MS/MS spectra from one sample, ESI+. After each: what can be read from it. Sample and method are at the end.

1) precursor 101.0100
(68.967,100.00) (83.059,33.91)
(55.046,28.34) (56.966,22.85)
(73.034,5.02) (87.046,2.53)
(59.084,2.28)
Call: Likely inorganic or metal-containing ion. (p = 0.80). tR 1.5 min.

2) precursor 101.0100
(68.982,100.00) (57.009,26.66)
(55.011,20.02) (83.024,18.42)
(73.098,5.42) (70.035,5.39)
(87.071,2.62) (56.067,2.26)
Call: Likely inorganic or metal-containing ion. A better scan would help confirm this. (p = 0.78). tR 1.5 min.

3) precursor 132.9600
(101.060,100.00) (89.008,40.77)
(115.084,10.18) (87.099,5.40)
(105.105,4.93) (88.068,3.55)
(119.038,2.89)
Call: Likely inorganic or metal-containing ion. A better scan would help confirm this. (p = 0.78). tR 1.4 min.

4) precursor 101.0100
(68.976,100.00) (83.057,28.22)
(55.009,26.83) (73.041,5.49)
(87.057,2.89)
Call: Likely inorganic or metal-containing ion. A better scan would help confirm this. (p = 0.78). tR 1.5 min.

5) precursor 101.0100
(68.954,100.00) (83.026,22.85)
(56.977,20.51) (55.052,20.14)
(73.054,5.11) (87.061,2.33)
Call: Likely inorganic or metal-containing ion. A better scan would help confirm this. (p = 0.78). tR 1.5 min.

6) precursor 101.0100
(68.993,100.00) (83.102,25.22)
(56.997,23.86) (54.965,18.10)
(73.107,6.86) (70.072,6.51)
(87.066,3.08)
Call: Likely inorganic or metal-containing ion. A better scan would help confirm this. (p = 0.78). tR 1.6 min.

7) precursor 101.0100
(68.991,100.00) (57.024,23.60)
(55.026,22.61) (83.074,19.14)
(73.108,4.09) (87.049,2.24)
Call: Likely inorganic or metal-containing ion. A better scan would help confirm this. (p = 0.78). tR 1.5 min.

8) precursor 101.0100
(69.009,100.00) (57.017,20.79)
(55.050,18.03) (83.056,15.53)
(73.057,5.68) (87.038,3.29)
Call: Likely inorganic or metal-containing ion. A better scan would help confirm this. (p = 0.78). tR 1.5 min.

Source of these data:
Species: Homo sapiens
Acquired on: LTQ Orbitrap Velos (Thermo Scientific)
Run details: material: maternal plasma
Project: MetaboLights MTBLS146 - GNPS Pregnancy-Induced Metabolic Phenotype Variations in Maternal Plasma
